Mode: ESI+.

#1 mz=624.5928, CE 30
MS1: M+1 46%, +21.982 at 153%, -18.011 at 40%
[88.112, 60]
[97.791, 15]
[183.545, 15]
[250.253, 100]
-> Ion C39H78NO4+, likely [M+H]+ of C39H77NO4; structure open. A better scan would help confirm this. Eluted at 17.5 min.
Peaks: 88.112 C5H14N+; 250.253 C17H32N+

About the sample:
Sample origin: Caenorhabditis elegans
Instrument: Thermo Orbitrap ID-X Tribrid
Sample: method: positive mode lipidomics, C18; time: day 1 adult; genotype: wild type; material: whole worms (day 1 adults); medium: NGM plates with OP50, 51 mM NaCl; sample source: C.Elegans tissue
Project: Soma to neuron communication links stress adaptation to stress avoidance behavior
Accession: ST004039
